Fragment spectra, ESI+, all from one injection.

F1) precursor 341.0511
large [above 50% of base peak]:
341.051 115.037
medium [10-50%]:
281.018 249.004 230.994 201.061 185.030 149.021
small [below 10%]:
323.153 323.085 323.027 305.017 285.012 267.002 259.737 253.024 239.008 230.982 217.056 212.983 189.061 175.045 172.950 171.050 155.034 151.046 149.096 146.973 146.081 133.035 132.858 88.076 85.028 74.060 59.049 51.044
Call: Assigned ions: 249.004 C6H10NaO7S+, 115.037 C3H8NaO3+. Best ion formula, uncertain: C9H18NaO10S+. Confidence 0.53. tR 6.5 min.

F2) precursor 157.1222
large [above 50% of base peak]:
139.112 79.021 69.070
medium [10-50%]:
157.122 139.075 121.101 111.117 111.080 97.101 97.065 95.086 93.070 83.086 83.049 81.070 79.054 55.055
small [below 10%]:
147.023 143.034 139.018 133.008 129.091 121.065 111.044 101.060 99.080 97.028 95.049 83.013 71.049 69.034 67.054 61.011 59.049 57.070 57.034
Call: Losses from the precursor: H2O to 139.112, 2 H2O to 121.101, C2H6O to 111.080, C2H4O2 to 97.101. Assigned ions: 139.112 C9H15O+, 97.101 C7H13+, 69.070 C5H9+. C9H17O2+; most likely C9H16O2 as [M+H]+. No structure assigned. Confidence 0.95. tR 6.5 min.
Candidates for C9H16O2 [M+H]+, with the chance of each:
- Delta-nonalactone, CCCCC1CCCC(=O)O1: 10%
- not listed: 90%

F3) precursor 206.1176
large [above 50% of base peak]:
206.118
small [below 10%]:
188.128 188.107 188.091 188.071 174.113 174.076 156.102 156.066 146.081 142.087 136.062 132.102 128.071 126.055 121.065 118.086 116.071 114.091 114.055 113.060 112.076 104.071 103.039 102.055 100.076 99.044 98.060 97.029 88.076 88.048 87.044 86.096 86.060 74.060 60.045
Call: Losses from the precursor: H2O to 188.107, C6H6 to 128.071. Fragment formulas: 88.076 C4H10NO+, 87.044 C4H7O2+, 86.096 C5H12N+. Best ion formula, uncertain: C12H16NO2+. Confidence 0.86. tR 6.8 min.

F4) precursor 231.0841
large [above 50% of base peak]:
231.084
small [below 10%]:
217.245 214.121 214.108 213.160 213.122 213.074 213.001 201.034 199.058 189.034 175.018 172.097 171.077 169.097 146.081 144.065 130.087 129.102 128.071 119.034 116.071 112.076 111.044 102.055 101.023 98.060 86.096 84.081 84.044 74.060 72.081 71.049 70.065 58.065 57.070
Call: Losses from the precursor: H2O to 213.074, CH4O to 199.058. Low-mass fragments fit 84.081 C5H10N+, 72.081 C4H10N+, 70.065 C4H8N+. Often a marker: 84.081 (lysine or pipecolate immonium), 70.065 (proline immonium); isomers are possible. Candidate ion formulas, none certain: C6H11N6O4+ (61% of fragment height). tR 6.6 min.

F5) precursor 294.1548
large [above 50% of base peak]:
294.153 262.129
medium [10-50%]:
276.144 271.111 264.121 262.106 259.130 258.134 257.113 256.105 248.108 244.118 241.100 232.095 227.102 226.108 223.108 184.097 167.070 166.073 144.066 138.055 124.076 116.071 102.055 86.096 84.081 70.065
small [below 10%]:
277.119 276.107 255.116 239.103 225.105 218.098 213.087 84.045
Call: Losses from the precursor: H2O to 276.144, CH4O to 262.129, 2 H2O to 258.134. Fragments: 276.144 C12H22NO6+, 262.129 C11H20NO6+, 244.118 C11H18NO5+, 226.108 C11H16NO4+. C12H24NO7+; most likely C12H23NO7 as [M+H]+. No structure assigned. Confidence 0.86. tR 6.7 min.

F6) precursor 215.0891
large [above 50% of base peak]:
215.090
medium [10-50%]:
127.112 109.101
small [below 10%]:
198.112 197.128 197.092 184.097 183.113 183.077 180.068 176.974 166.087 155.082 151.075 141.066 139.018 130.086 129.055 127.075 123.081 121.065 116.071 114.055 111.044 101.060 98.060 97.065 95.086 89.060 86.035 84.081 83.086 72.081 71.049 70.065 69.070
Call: Low-mass fragments fit 71.049 C4H7O+, 70.065 C4H8N+, 69.070 C5H9+. tR 6.6 min.

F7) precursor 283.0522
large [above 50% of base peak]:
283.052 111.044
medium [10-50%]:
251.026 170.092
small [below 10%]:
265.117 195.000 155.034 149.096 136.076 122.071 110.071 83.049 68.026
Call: Losses from the precursor: CH4O to 251.026. Candidate ion formulas, none certain: C17H12ClO2+ (43% of fragment height). tR 6.7 min.

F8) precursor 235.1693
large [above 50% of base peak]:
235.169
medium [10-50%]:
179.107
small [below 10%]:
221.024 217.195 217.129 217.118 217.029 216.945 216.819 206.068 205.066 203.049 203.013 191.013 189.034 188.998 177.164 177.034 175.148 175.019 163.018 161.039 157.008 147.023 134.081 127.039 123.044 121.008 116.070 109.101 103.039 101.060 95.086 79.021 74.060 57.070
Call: Losses from the precursor: C4H8 to 179.107, C2H4O2 to 175.148. Assigned ions: 179.107 C11H15O2+, 175.148 C13H19+, 123.044 C7H7O2+, 101.060 C5H9O2+, 95.086 C7H11+, 57.070 C4H9+. C15H23O2+; most likely C15H22O2 as [M+H]+. No structure assigned. tR 6.5 min.

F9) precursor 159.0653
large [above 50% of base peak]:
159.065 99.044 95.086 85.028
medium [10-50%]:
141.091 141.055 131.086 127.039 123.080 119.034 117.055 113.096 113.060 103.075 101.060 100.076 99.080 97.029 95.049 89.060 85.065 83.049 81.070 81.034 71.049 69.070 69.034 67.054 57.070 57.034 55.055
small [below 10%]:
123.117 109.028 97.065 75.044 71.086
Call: Losses from the precursor: H2O to 141.055, CH4O to 127.039, CH2O2 to 113.060, C2H4O2 to 99.044. Peaks explained: 99.044 C5H7O2+, 89.060 C4H9O2+, 85.028 C4H5O2+, 57.034 C3H5O+. C7H11O4+; most likely C7H10O4 as [M+H]+. No structure assigned. Confidence 0.88. tR 6.7 min.

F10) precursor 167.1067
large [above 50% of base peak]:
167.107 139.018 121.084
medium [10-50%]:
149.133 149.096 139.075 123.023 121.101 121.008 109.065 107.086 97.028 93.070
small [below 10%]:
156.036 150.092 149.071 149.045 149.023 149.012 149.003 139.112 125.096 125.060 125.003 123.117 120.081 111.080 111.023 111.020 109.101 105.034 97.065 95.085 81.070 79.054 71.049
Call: Losses from the precursor: H2O to 149.096, C2H4 to 139.075, CH2O2 to 121.101, C2H4O2 to 107.086. Main product ions: 149.096 C10H13O+, 121.101 C9H13+, 107.086 C8H11+. C10H15O2+; most likely C10H14O2 as [M+H]+. No structure assigned. tR 6.5 min.

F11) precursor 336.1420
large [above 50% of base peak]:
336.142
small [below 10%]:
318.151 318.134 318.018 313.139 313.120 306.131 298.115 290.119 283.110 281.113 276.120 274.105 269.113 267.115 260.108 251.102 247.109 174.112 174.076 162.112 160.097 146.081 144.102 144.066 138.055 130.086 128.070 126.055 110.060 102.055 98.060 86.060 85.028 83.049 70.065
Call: Losses from the precursor: CH2O to 306.131, C2H4O2 to 276.120. Best ion formula, uncertain: C15H23NNaO6+. Another ion of the same compound would help confirm this. Confidence 0.62. tR 6.7 min.

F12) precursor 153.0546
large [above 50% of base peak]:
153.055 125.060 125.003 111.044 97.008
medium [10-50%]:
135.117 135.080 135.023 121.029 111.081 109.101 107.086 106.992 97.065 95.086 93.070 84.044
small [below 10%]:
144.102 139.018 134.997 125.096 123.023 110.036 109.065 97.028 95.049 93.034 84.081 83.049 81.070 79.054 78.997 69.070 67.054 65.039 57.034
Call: Losses from the precursor: CO to 125.060, CH4O to 121.029, C2H2O to 111.044. Main product ions: 125.060 C7H9O2+, 121.029 C7H5O2+, 111.044 C6H7O2+, 97.065 C6H9O+, 97.028 C5H5O2+, 93.034 C6H5O+. C8H9O3+; most likely C8H8O3 as [M+H]+. No structure assigned. tR 6.6 min.

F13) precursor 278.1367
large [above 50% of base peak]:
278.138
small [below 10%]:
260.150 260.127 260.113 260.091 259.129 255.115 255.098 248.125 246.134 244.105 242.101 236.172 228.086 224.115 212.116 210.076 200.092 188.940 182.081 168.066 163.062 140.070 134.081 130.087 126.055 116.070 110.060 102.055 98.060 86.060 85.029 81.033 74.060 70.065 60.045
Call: Losses from the precursor: H2O to 260.127, CH2O to 248.125. Low-mass fragments fit 126.055 C6H8NO2+, 102.055 C4H8NO2+, 74.060 C3H8NO+. tR 6.6 min.

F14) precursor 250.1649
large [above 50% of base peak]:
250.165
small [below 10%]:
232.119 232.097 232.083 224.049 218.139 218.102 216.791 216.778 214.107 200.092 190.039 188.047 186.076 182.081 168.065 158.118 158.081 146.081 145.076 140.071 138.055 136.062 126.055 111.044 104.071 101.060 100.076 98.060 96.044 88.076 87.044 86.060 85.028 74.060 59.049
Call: Losses from the precursor: CH4O to 218.139. Low-mass fragments fit 158.118 C8H16NO2+, 145.076 C9H9N2+, 87.044 C4H7O2+. tR 6.5 min.

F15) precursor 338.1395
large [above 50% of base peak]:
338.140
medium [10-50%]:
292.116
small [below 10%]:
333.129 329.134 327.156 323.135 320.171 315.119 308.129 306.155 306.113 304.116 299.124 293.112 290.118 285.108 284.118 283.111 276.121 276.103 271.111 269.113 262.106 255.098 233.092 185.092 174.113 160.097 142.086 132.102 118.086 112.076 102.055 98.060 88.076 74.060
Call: Losses from the precursor: CH2O to 308.129, CH4O to 306.113. Low-mass fragments fit 174.113 C8H16NO3+, 160.097 C7H14NO3+, 118.086 C5H12NO2+. tR 6.6 min.

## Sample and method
Source given for the study: environmental samples
This injection: method: laboratory 24; extract: PPL solid-phase extraction; material: algae extract 45% in marine DOM
Dataset: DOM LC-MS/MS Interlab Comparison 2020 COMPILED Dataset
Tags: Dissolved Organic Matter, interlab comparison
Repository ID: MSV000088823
